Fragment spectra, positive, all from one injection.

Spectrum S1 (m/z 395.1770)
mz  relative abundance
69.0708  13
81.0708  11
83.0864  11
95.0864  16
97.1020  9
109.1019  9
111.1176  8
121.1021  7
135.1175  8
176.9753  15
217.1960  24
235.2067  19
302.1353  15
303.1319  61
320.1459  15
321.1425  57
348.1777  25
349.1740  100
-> Precursor loses C2H5NO2 to 320.1459. By mass alone: 135.1175 C10H15+, 121.1021 C9H13+, 111.1176 C8H15+, 109.1019 C8H13+, 97.1020 C7H13+, 95.0864 C7H11+. Tentative formulas, best first: C14H27N4O9+ (score 0.29, explains 66%). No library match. Retention time: 36.8 min.

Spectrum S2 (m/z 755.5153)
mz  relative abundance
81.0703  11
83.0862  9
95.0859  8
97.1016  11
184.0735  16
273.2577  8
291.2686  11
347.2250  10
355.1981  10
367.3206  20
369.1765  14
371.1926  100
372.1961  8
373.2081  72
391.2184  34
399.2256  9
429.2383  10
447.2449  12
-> By mass alone: 97.1016 C7H13+, 95.0859 C7H11+, 83.0862 C6H11+, 81.0703 C6H9+. No confident formula. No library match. Retention time: 36.8 min.

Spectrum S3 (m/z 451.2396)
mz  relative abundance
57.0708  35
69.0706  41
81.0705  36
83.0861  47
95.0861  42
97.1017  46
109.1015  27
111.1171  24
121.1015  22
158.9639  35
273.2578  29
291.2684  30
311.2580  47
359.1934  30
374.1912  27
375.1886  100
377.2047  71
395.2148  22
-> By mass alone: 121.1015 C9H13+, 111.1171 C8H15+, 109.1015 C8H13+, 97.1017 C7H13+, 95.0861 C7H11+, 83.0861 C6H11+, 81.0705 C6H9+, 69.0706 C5H9+. No confident formula. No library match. Retention time: 36.8 min.

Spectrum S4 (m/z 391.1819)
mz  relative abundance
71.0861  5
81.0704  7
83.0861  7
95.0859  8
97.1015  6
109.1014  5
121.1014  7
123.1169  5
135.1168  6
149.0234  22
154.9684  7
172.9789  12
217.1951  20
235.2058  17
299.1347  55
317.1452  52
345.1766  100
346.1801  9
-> Precursor loses CH2O2 to 345.1766. By mass alone: 135.1168 C10H15+, 123.1169 C9H15+, 121.1014 C9H13+, 109.1014 C8H13+, 97.1015 C7H13+, 95.0859 C7H11+, 83.0861 C6H11+, 81.0704 C6H9+, 71.0861 C5H11+. Tentative formulas, best first: C18H32ClN2O3S+ (score 0.10, explains 93%). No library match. Retention time: 36.8 min.

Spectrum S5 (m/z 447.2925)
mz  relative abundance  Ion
57.0707  2  C4H9+
69.0705  2  C5H9+
81.0704  2  C6H9+
83.0861  3  C6H11+
95.0859  2  C7H11+
97.1016  3  C7H13+
111.1172  2  C8H15+
149.0234  3
154.9681  3
273.2578  2  C20H33+
291.2681  3  C20H35O+
355.1966  3
369.1767  2
371.1922  10
372.1955  2
373.2082  6
391.2177  2
447.2932  100  C21H44NaO8+ (precursor)
-> The ion is C21H44NaO8+. This ion alone may not settle the call. Retention time: 36.9 min.

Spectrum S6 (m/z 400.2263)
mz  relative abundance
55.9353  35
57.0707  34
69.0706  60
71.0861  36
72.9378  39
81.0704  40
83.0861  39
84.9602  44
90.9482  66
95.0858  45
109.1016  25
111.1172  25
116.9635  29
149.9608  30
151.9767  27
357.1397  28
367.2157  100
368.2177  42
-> By mass alone: 111.1172 C8H15+, 109.1016 C8H13+, 95.0858 C7H11+, 83.0861 C6H11+, 81.0704 C6H9+, 71.0861 C5H11+, 69.0706 C5H9+. No confident formula. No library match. Retention time: 36.9 min.

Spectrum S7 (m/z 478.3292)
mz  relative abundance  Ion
69.0704  11  C5H9+
71.0861  9  C5H11+
81.0704  10  C6H9+
86.0969  38  C5H12N+
95.0859  16  C7H11+
155.0102  9  C3H8O5P+
161.0297  22
306.3155  100  C21H40N+
307.3195  13
324.3261  53  C21H42NO+
347.2260  9
373.1879  10
395.3013  9
404.2227  9
404.2927  12  C21H43NO4P+ (C3H6O2 lost)
419.2556  14  C21H40O6P+ (C3H9N lost)
460.3183  10  C24H47NO5P+ (H2O lost)
478.3286  57  C24H49NO6P+ (precursor)
-> Probably LPE O-19:2, C24H48NO6P, as [M+H]+. Retention time: 36.9 min.

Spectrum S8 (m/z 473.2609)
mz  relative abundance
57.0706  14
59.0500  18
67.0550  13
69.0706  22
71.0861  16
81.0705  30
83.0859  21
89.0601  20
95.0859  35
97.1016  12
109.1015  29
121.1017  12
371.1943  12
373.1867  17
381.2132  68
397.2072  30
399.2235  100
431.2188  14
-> By mass alone: 121.1017 C9H13+, 109.1015 C8H13+, 97.1016 C7H13+, 95.0859 C7H11+, 89.0601 C4H9O2+, 83.0859 C6H11+, 81.0705 C6H9+, 71.0861 C5H11+, 69.0706 C5H9+, 67.0550 C5H7+. Possible markers: 89.0601 (polyethylene glycol unit). No confident formula. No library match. Retention time: 36.9 min.

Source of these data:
Organism or sample type: Bathymodiolus azoricus
MS platform: Q Exactive
Preparation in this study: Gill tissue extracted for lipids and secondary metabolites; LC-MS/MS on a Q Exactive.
Material: gill tissue
Dataset: Bathymodiolus comp
Accession: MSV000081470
